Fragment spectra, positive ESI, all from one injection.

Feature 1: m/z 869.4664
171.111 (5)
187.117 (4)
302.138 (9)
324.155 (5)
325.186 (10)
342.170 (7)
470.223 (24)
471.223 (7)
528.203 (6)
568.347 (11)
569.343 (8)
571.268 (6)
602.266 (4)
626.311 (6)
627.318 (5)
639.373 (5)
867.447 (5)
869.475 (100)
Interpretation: Unknown. RT 3.2 min.

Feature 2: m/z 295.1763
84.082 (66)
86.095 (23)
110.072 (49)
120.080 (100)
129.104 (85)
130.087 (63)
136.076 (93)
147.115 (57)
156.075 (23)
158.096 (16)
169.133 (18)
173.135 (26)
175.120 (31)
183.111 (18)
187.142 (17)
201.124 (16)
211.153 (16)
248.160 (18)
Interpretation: Fragments with one fitting formula: 169.133 C9H17N2O+, 158.096 C11H12N+, 136.076 C8H10NO+, 130.087 C6H12NO2+. Commonly read as 136.076 (tyrosine immonium), though other structures fit. RT 3.3 min.

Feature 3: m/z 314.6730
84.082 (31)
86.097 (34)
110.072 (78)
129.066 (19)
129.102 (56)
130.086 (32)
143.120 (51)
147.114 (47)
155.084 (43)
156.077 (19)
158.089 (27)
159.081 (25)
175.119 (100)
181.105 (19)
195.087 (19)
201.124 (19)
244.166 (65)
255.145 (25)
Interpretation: Fragments with one fitting formula: 86.097 C5H12N+. Commonly read as 86.097 (leucine or isoleucine immonium), though other structures fit. RT 3.1 min.

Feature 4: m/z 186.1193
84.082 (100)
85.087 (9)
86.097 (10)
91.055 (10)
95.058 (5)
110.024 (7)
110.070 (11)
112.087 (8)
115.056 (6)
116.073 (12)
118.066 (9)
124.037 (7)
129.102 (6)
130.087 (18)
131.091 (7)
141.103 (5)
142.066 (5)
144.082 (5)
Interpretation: Unknown. RT 2.9 min.

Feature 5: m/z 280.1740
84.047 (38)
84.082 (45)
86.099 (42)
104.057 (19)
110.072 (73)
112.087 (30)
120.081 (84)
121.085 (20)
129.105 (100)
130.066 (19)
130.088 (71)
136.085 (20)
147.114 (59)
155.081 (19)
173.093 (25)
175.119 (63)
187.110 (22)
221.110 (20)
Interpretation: Fragments with one fitting formula: 120.081 C8H10N+. Commonly read as 120.081 (phenylalanine immonium), though other structures fit. RT 3.2 min.

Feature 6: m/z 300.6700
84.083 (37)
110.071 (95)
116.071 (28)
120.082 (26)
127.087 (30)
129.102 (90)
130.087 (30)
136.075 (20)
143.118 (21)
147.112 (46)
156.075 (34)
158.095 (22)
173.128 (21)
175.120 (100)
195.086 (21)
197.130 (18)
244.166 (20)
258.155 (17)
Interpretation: Unassigned. RT 3.1 min.

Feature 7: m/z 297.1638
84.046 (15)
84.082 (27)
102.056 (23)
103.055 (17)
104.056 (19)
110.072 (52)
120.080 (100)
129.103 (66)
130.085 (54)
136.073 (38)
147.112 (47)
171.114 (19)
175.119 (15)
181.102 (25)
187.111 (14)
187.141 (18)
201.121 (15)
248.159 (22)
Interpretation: Fragments with one fitting formula: 147.112 C6H15N2O2+, 120.080 C8H10N+. Commonly read as 120.080 (phenylalanine immonium), though other structures fit. RT 3.2 min.

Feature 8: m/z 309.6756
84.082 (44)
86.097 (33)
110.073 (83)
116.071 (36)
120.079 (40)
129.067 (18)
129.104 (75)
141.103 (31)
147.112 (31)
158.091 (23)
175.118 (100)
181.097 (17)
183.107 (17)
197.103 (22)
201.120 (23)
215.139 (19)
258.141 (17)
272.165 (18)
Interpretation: No annotation. RT 3.2 min.

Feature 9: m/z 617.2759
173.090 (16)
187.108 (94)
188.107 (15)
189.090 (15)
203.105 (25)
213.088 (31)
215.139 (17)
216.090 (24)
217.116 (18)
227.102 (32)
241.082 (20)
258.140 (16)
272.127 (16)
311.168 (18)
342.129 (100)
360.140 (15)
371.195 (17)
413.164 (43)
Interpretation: Unassigned. RT 2.6 min.

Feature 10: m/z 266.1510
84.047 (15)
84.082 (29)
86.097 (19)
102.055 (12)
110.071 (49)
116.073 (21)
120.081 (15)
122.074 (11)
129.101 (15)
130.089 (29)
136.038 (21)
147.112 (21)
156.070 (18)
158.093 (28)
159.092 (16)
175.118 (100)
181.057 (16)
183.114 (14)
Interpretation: Fragments with one fitting formula: 159.092 C10H11N2+, 120.081 C8H10N+, 110.071 C5H8N3+, 102.055 C4H8NO2+, 86.097 C5H12N+. Commonly read as 159.092 (tryptophan immonium), 110.071 (histidine immonium), 86.097 (leucine or isoleucine immonium), though other structures fit. RT 3.0 min.

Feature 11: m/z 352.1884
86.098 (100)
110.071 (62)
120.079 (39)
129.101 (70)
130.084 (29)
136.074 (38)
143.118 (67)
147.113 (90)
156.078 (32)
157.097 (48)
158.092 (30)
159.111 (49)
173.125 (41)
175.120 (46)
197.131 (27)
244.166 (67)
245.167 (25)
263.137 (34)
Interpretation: Fragments with one fitting formula: 158.092 C6H12N3O2+, 157.097 C7H13N2O2+, 143.118 C7H15N2O+, 110.071 C5H8N3+. Commonly read as 110.071 (histidine immonium), though other structures fit. RT 3.2 min.

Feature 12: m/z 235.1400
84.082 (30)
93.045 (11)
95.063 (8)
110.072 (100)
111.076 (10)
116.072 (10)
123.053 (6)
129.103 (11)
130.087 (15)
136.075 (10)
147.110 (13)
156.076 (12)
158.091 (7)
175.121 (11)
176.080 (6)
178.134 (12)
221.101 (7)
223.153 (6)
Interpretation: Precursor loses C2H4O2 to 175.121. RT 3.3 min.

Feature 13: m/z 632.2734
84.044 (13) C4H6NO+
102.056 (34)
129.101 (19) C6H13N2O+
144.066 (27) C6H10NO3+
172.060 (80) C7H10NO4+
197.128 (18) C10H17N2O2+
201.122 (14)
203.140 (17)
213.090 (18) C14H13O2+
215.137 (27)
231.095 (19) C7H13N5O4+•
241.083 (38)
243.134 (20) C11H19N2O4+
259.091 (100)
260.096 (17)
301.099 (99) C7H17N4O9+
430.146 (35) C17H24N3O10+
431.152 (14)
Interpretation: Ion formula probably C26H42N5O13+. RT 3.1 min.
Candidates for C26H41N5O13 [M+H]+, with the chance of each: CC(=O)NC(CCC(=O)O)C(=O)NC(CCC(=O)O)C(=O)NC(CCC(=O)O)C(=O)NC(CC(C)C)C(=O)NC(C)C(=O)O (in silico): 0.08 | CCC(C)C(NC(=O)C(CCC(=O)O)NC(=O)C(CCC(=O)O)NC(=O)C(CCC(=O)O)NC(C)=O)C(=O)NC(C)C(=O)O (in silico): 0.03 | something else: 0.89

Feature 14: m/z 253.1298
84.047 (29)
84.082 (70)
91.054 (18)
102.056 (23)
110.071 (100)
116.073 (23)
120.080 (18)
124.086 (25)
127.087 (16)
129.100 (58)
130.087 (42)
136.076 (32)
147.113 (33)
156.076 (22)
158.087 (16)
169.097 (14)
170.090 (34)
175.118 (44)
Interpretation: Fragments with one fitting formula: 156.076 C6H10N3O2+, 147.113 C6H15N2O2+, 130.087 C6H12NO2+, 127.087 C6H11N2O+, 124.086 C6H10N3+, 120.080 C8H10N+, 110.071 C5H8N3+, 91.054 C7H7+. Commonly read as 120.080 (phenylalanine immonium), 110.071 (histidine immonium), 91.054 (benzyl or tropylium), though other structures fit. RT 3.0 min.

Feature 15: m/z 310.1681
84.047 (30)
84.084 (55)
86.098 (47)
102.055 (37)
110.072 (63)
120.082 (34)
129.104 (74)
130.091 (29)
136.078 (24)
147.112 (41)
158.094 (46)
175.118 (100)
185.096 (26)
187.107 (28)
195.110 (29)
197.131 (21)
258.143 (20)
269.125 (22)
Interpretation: Fragments with one fitting formula: 102.055 C4H8NO2+. RT 3.0 min.

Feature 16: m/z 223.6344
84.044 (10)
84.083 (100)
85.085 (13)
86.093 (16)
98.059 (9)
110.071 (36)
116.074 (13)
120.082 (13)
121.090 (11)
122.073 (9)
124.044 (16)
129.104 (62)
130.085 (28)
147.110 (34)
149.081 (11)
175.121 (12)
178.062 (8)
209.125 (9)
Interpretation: No annotation. RT 3.0 min.

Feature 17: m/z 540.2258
101.071 (13) C4H9N2O+
115.084 (6)
129.064 (5)
136.076 (100) C8H10NO+
137.079 (15)
175.071 (10) C6H11N2O4+
178.084 (6)
185.055 (9) C7H9N2O4+
187.072 (7) C7H11N2O4+
203.065 (12) C5H9N5O4+•
223.108 (34) C11H15N2O3+
227.104 (7)
235.143 (13) C13H19N2O2+
251.098 (7) C7H15N4O6+
270.146 (6)
311.118 (6) C9H19N4O8+
348.116 (11) C13H20N2O9+•
366.125 (7) C11H20N5O9+
Interpretation: Ion formula probably C23H34N5O10+. RT 2.6 min.

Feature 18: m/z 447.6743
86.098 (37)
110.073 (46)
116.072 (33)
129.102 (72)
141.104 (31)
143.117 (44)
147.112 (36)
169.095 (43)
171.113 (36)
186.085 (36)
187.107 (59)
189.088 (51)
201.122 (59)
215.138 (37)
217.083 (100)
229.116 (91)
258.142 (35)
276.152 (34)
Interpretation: Fragments with one fitting formula: 171.113 C8H15N2O2+, 147.112 C6H15N2O2+, 129.102 C6H13N2O+. RT 3.0 min.

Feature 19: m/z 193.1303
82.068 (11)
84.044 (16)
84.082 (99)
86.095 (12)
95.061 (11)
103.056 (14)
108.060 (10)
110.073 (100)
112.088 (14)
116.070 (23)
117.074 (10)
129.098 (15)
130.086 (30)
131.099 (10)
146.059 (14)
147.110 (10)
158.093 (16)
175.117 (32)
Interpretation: Precursor loses H2O + NH3 to 158.093. Fragments with one fitting formula: 116.070 C5H10NO2+, 84.044 C4H6NO+. Commonly read as 84.044 (glutamate or glutamine fragment), though other structures fit. RT 3.0 min.

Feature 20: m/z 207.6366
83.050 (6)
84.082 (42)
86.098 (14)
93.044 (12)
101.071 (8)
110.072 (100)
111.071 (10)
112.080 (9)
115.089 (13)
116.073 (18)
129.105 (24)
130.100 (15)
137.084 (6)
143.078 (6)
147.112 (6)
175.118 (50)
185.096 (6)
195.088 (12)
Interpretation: Unknown. RT 3.1 min.

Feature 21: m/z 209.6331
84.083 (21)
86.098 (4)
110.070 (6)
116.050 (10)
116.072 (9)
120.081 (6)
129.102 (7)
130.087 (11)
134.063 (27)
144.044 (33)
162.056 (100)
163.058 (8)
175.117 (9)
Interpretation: Unassigned. RT 2.9 min.

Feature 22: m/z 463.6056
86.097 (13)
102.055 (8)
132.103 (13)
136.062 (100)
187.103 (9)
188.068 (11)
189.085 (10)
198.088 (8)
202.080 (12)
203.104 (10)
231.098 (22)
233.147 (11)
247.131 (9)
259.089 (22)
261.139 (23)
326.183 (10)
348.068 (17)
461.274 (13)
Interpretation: Fragments with one fitting formula: 102.055 C4H8NO2+. RT 2.4 min.

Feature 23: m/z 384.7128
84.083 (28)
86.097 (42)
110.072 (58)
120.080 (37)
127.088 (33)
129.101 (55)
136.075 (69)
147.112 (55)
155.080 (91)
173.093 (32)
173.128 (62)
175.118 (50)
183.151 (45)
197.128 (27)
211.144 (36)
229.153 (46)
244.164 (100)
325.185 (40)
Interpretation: Fragments with one fitting formula: 147.112 C6H15N2O2+, 120.080 C8H10N+. Commonly read as 120.080 (phenylalanine immonium), though other structures fit. RT 3.2 min.

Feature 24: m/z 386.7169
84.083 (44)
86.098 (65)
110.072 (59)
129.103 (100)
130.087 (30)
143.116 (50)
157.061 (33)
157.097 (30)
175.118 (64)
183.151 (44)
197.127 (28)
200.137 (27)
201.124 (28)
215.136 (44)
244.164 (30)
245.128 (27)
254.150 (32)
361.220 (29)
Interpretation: No annotation. RT 3.3 min.

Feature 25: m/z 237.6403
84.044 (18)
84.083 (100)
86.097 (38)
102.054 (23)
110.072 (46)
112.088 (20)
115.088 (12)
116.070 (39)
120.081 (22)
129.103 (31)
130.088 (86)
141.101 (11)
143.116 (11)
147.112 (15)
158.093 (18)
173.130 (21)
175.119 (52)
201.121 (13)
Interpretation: Not annotated. RT 3.0 min.

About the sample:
Sample origin: Mus musculus
Mass spectrometer: maXis 4G
Preparation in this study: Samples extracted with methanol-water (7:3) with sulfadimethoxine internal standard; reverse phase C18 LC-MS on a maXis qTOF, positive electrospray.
Material: ileum
Treatment: vehicle
Extract: methanol-water (7:3)
Project: Bile acids gavage experiment
